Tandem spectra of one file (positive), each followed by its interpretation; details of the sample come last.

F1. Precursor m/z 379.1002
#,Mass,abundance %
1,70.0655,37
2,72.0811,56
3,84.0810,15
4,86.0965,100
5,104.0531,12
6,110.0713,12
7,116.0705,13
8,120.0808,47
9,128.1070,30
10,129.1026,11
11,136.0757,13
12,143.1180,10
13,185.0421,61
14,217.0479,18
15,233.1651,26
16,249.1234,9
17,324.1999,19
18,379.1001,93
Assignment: Precursor loses C6H10O5 to 217.0479. By mass alone: 129.1026 C6H13N2O+, 120.0808 C8H10N+, 116.0705 C5H10NO2+, 86.0965 C5H12N+, 84.0810 C5H10N+, 72.0811 C4H10N+, 70.0655 C4H8N+. Possible markers: 120.0808 (phenylalanine immonium), 86.0965 (leucine or isoleucine immonium), 84.0810 (lysine or pipecolate immonium). No confident formula. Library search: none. Observed at 1.9 min.

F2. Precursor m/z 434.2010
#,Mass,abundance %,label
1,57.0340,6,C3H5O+
2,70.0655,4,
3,71.0495,56,C4H7O+
4,72.0812,3,
5,75.0444,5,C3H7O2+
6,83.0493,7,C5H7O+
7,85.0286,100,C4H5O2+
8,86.0320,4,
9,86.0966,8,
10,91.0543,16,C7H7+
11,97.0285,8,C5H5O2+
12,111.0441,6,C6H7O2+
13,127.0390,5,C6H7O3+
14,129.0547,55,C6H9O3+
15,130.0576,4,
16,145.0500,4,
17,147.0653,16,C6H11O4+
18,164.0920,8,C6H14NO4+
Assignment: Tentatively CC1OC(OC2C(OCc3ccccc3)OC(CO)C(O)C2O)C(O)C(O)C1O or a related isomer (C19H28O10, [M+NH4]+). Observed at 2.0 min.
Structure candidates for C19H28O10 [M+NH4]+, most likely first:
hydrangeifolin I, CC1OC(OCC2OC(OCc3ccccc3)C(O)C(O)C2O)C(O)C(O)C1O (0.15)
CC1OC(OC2C(OCc3ccccc3)OC(CO)C(O)C2O)C(O)C(O)C1O (0.12)
something else (0.73)

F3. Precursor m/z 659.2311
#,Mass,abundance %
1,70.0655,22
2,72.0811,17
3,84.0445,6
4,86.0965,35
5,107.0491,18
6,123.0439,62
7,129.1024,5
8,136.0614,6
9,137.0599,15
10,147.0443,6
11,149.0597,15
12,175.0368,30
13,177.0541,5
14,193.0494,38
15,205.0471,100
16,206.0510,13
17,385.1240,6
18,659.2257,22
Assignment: By mass alone: 86.0965 C5H12N+, 84.0445 C4H6NO+, 72.0811 C4H10N+, 70.0655 C4H8N+. Possible markers: 86.0965 (leucine or isoleucine immonium), 70.0655 (proline immonium). No confident formula. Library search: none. Observed at 2.1 min.

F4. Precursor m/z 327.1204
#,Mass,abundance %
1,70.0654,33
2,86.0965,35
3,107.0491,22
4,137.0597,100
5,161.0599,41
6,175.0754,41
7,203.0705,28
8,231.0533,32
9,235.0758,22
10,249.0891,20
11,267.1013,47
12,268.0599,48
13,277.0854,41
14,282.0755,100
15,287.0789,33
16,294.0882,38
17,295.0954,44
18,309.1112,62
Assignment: Precursor loses H2O to 309.1112, CH4O to 295.0954. By mass alone: 86.0965 C5H12N+, 70.0654 C4H8N+. Possible markers: 86.0965 (leucine or isoleucine immonium), 70.0654 (proline immonium). No confident formula. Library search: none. Observed at 2.1 min.

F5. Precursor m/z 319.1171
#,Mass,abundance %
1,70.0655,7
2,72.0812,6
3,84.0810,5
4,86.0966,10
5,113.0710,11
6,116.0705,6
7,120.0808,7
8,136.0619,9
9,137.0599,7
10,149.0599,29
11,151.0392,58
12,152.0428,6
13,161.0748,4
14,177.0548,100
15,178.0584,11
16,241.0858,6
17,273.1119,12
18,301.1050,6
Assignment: Precursor loses CH2O2 to 273.1119. By mass alone: 120.0808 C8H10N+, 116.0705 C5H10NO2+, 113.0710 C5H9N2O+, 86.0966 C5H12N+, 84.0810 C5H10N+, 72.0812 C4H10N+, 70.0655 C4H8N+. No confident formula. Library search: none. Observed at 2.0 min.

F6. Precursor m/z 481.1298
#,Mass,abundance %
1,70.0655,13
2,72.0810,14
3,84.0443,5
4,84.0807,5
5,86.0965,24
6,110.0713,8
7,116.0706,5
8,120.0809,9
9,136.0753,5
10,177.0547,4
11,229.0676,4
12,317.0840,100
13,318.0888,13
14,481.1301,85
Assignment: By mass alone: 120.0809 C8H10N+, 86.0965 C5H12N+, 84.0807 C5H10N+, 84.0443 C4H6NO+, 72.0810 C4H10N+, 70.0655 C4H8N+. Possible markers: 86.0965 (leucine or isoleucine immonium). Candidate ion formulas, none certain: C17H25N2O14+, score 0.25. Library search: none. Observed at 1.8 min.

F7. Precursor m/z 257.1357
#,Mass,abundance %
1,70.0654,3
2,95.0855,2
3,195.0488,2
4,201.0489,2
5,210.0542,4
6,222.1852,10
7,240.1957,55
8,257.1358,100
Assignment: Tentative composition C11H22NaO5+. This ion alone may not settle the call. Observed at 2.2 min.

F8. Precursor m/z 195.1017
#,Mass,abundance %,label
1,58.0656,8,
2,107.0492,100,C7H7O+ (C4H8O2 lost)
3,108.0526,9,
4,113.9637,13,
5,117.0335,8,C8H5O+ (C3H10O2 lost)
6,135.0442,26,C8H7O2+ (C3H8O lost)
7,135.0804,34,C9H11O+ (C2H4O2 lost)
8,138.0663,18,
9,145.0285,51,
10,146.0603,9,
11,148.0665,14,
12,163.0755,60,C10H11O2+ (CH4O lost)
13,164.0791,8,
14,167.0704,56,C9H11O3+ (C2H4 lost)
15,177.0547,84,
16,178.0599,10,
17,180.0783,9,
18,195.1019,70,precursor
Assignment: Likely formula C11H14O3 ([M+H]+, ion C11H15O3+). Observed at 1.9 min.
Structure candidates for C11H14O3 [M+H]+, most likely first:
2,6-Dimethoxy-4-(1-propenyl)phenol, CC=Cc1cc(OC)c(O)c(OC)c1 (0.31)
COc1cc2c(c(OC)c1O)CCC2 (0.04)
2,4-dimethoxy-6-[(E)-prop-1-enyl]phenol, CC=Cc1cc(OC)cc(OC)c1O (0.04)
something else (0.61)

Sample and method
Sample origin: Mus musculus
Acquired on: Q Exactive
Study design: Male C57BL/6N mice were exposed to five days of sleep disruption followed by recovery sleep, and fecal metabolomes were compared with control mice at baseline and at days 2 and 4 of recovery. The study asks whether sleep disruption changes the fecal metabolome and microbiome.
Strain: C57BL/6N
Material: feces
Method: C18 UHPLC, Q Exactive, positive mode
Dataset: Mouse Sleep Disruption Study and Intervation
Tags: Sleep Disruption
